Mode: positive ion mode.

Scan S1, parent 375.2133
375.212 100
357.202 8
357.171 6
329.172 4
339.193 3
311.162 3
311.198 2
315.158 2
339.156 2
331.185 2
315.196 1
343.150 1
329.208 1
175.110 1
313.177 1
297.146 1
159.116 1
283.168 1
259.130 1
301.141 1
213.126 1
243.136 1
Tentative composition C20H32NaO5+. Retention 405 s.

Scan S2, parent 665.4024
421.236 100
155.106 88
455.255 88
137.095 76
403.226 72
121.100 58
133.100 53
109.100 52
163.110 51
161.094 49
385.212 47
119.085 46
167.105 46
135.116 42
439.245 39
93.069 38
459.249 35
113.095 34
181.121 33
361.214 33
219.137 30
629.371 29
Tentative composition C40H57O8+. Confidence 0.79. Retention 406 s.
Peak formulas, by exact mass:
  93.069 = C7H9+
  109.100 = C8H13+
  113.095 = C7H13O+
  119.085 = C9H11+
  121.100 = C9H13+
  133.100 = C10H13+
  135.116 = C10H15+
  137.095 = C9H13O+
  155.106 = C9H15O2+
  161.094 = C11H13O+
  163.110 = C11H15O+
  167.105 = C10H15O2+
  181.121 = C11H17O2+
  219.137 = C14H19O2+
  361.214 = C25H29O2+
  439.245 = C27H35O5+
  459.249 = C30H35O4+

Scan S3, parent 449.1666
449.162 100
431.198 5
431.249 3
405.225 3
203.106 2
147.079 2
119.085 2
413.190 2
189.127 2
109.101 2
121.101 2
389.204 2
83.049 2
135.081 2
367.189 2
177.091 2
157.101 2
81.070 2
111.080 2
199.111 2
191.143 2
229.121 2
Precursor loses HCl to 413.190. By mass alone: 121.101 C9H13+, 119.085 C9H11+, 111.080 C7H11O+, 109.101 C8H13+, 83.049 C5H7O+, 81.070 C6H9+. Retention 420 s.

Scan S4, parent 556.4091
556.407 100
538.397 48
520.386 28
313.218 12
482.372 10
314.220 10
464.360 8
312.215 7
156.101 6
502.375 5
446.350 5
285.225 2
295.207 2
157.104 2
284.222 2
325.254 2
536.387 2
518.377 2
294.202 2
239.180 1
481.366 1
Tentative composition C33H54N3O4+. Confidence 0.59. Retention 432 s.
Peak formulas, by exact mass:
  156.101 = C8H14NO2+
  312.215 = C17H30NO4+
  314.220 = C19H28N3O+
  446.350 = C30H44N3+ loss of C3H10O4
  464.360 = C30H46N3O+ loss of C3H8O3
  502.375 = C33H48N3O+ loss of 3 H2O
  520.386 = C33H50N3O2+ loss of 2 H2O
  538.397 = C33H52N3O3+ loss of H2O
  556.407 = C33H54N3O4+ (precursor)

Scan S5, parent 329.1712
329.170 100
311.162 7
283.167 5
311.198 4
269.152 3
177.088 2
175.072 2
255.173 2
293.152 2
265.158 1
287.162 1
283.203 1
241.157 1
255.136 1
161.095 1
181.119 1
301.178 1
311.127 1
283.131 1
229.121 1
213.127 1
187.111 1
Tentative composition C13H30O7P+. May be an in-source fragment. Retention 436 s.

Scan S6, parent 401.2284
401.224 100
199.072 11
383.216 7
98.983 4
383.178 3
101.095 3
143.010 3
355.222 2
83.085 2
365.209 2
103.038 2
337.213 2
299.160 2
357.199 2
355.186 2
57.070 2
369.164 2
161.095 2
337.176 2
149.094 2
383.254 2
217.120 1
Candidate ion formulas, none certain: C17H38O8P+ (score 0.72, explains 70%); C22H34NaO5+ (score 0.20, explains 66%). The first would be C17H37O8P as [M+H]+. Under C17H38O8P+: fragment formulas: 383.216 C17H36O7P+, 355.222 C16H36O6P+, 355.186 C15H32O7P+, 337.176 C15H30O6P+, 299.160 C12H28O6P+, 217.120 C14H17O2+, 199.072 C6H16O5P+, 161.095 C11H13O+, 149.094 C10H13O+, 143.010 C2H8O5P+, 103.038 C4H7O3+, 101.095 C6H13O+, 98.983 H4O4P+, 83.085 C6H11+, 57.070 C4H9+. Precursor loses H2O to 383.216, CH2O2 to 355.222, C2H6O to 355.186. Retention 444 s.

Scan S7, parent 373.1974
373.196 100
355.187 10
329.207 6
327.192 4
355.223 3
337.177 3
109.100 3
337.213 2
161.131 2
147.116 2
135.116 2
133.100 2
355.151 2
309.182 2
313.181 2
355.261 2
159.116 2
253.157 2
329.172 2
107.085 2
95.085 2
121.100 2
C20H30NaO5+; most likely C20H30O5 as [M+Na]+. No structure assigned. Confidence 0.74. Retention 448 s.
Peak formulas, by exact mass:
  95.085 = C7H11+
  107.085 = C8H11+
  109.100 = C8H13+
  121.100 = C9H13+
  133.100 = C10H13+
  135.116 = C10H15+
  147.116 = C11H15+
  159.116 = C12H15+
  161.131 = C12H17+
  253.157 = C18H21O+ loss of C2H9NaO4
  329.207 = C19H30NaO3+ loss of CO2
  373.196 = C20H30NaO5+ (precursor)

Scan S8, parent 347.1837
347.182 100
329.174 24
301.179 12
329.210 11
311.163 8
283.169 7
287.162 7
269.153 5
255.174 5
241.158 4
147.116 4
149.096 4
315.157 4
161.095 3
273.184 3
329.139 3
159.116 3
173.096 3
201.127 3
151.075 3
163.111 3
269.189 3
Composition C20H27O5+; not identified further. Retention 453 s.

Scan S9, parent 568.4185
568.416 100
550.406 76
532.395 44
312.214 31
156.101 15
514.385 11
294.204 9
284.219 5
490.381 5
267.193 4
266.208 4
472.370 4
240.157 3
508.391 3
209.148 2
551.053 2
Tentative composition C32H58NO7+. Confidence 0.75. Retention 476 s.
Peak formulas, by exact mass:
  156.101 = C8H14NO2+
  240.157 = C13H22NO3+
  267.193 = C16H27O3+
  284.219 = C16H30NO3+
  294.204 = C17H28NO3+
  312.214 = C17H30NO4+
  514.385 = C32H52NO4+ loss of 3 H2O
  532.395 = C32H54NO5+ loss of 2 H2O
  550.406 = C32H56NO6+ loss of H2O
  568.416 = C32H58NO7+ (precursor)

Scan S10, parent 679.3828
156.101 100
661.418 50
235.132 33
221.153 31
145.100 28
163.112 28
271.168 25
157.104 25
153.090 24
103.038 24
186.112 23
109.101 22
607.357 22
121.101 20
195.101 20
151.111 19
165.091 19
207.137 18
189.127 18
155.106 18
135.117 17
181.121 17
By mass alone: 156.101 C8H14NO2+, 155.106 C9H15O2+, 153.090 C9H13O2+, 145.100 C11H13+, 103.038 C4H7O3+. Retention 479 s.

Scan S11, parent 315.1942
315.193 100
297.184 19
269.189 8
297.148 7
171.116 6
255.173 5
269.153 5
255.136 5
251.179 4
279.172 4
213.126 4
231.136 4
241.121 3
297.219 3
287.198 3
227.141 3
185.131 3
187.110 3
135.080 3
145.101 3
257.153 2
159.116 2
Composition C20H27O3+; not identified further. Confidence 1.00. Retention 481 s.
Peak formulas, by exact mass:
  135.080 = C9H11O+ loss of C11H16O2
  145.101 = C11H13+ loss of C9H14O3
  159.116 = C12H15+ loss of C8H12O3
  171.116 = C13H15+ loss of C7H12O3
  185.131 = C14H17+ loss of C6H10O3
  187.110 = C13H15O+ loss of C7H12O2
  213.126 = C15H17O+ loss of C5H10O2
  227.141 = C16H19O+ loss of C4H8O2
  231.136 = C15H19O2+ loss of C5H8O
  241.121 = C16H17O2+ loss of C4H10O
  255.136 = C17H19O2+ loss of C3H8O
  255.173 = C18H23O+ loss of C2H4O2
  257.153 = C17H21O2+ loss of C3H6O
  269.189 = C19H25O+ loss of CH2O2
  279.172 = C20H23O+ loss of 2 H2O
  287.198 = C19H27O2+ loss of CO
  315.193 = C20H27O3+ (precursor)

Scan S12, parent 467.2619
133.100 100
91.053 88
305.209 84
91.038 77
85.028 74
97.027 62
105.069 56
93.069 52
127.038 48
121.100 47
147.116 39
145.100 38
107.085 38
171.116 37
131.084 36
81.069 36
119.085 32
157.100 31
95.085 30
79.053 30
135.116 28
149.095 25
Likely the lipid MGMG 16:4 (C25H40O9, [M+H-H2O]+). Confidence 0.78. Retention 484 s.
Peak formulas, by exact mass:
  79.053 = C6H7+
  81.069 = C6H9+
  85.028 = C4H5O2+
  91.038 = C3H7O3+
  91.053 = C7H7+
  93.069 = C7H9+
  95.085 = C7H11+
  97.027 = C5H5O2+
  105.069 = C8H9+
  107.085 = C8H11+
  119.085 = C9H11+
  121.100 = C9H13+
  127.038 = C6H7O3+
  131.084 = C10H11+
  133.100 = C10H13+
  135.116 = C10H15+
  145.100 = C11H13+
  147.116 = C11H15+
  149.095 = C10H13O+
  157.100 = C12H13+
  171.116 = C13H15+
  305.209 = C19H29O3+ loss of C6H10O5

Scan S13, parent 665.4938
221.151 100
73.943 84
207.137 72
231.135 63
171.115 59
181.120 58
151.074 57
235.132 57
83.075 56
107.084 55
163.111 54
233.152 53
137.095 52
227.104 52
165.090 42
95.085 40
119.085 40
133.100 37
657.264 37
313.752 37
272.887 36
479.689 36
Tentative composition C37H70NaO8+. This spectrum alone may not be enough to confirm it. Confidence 0.61. Retention 488 s.
Peak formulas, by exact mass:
  95.085 = C7H11+
  107.084 = C8H11+
  119.085 = C9H11+
  133.100 = C10H13+
  137.095 = C9H13O+
  151.074 = C9H11O2+
  163.111 = C11H15O+
  165.090 = C10H13O2+
  171.115 = C13H15+
  181.120 = C11H17O2+
  207.137 = C13H19O2+
  221.151 = C14H21O2+
  227.104 = C15H15O2+
  233.152 = C15H21O2+

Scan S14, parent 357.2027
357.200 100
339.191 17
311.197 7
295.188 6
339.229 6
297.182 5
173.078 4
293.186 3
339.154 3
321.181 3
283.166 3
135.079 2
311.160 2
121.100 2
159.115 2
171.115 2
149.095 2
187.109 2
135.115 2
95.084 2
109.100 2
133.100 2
Tentative composition C20H30NaO4+. Confidence 0.79. Retention 490 s.
Peak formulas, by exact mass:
  95.084 = C7H11+
  109.100 = C8H13+
  121.100 = C9H13+
  133.100 = C10H13+
  135.079 = C9H11O+
  135.115 = C10H15+
  149.095 = C10H13O+
  159.115 = C12H15+ loss of C8H15NaO4
  171.115 = C13H15+ loss of C7H15NaO4
  173.078 = C6H14NaO4+ loss of C14H16
  283.166 = C19H23O2+ loss of CH7NaO2
  293.186 = C19H26NaO+ loss of CH2O2 + H2O
  295.188 = C17H27O4+ loss of C3H3Na
  297.182 = C20H25O2+ loss of H5NaO2
  311.160 = C18H24NaO3+ loss of C2H6O
  311.197 = C19H28NaO2+ loss of CH2O2
  339.191 = C20H28NaO3+ loss of H2O
  357.200 = C20H30NaO4+ (precursor)

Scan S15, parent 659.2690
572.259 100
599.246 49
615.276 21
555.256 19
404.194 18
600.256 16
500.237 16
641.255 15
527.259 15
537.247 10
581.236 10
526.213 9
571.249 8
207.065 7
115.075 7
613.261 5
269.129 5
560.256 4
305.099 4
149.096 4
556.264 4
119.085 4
Tentative composition C35H39N4O9+. Confidence 0.82. Retention 505 s.
Peak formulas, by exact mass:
  115.075 = C6H11O2+
  207.065 = C12H7N4+
  305.099 = C16H17O6+
  404.194 = C24H26N3O3+
  526.213 = C27H32N3O8+ loss of C8H7NO
  581.236 = C33H33N4O6+ loss of C2H6O3
  599.246 = C33H35N4O7+ loss of C2H4O2
  613.261 = C34H37N4O7+ loss of CH2O2
  615.276 = C34H39N4O7+ loss of CO2
  641.255 = C35H37N4O8+ loss of H2O

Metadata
Source given for the study: environmental samples
Mass spectrometer: LTQ Orbitrap Elite
Sample: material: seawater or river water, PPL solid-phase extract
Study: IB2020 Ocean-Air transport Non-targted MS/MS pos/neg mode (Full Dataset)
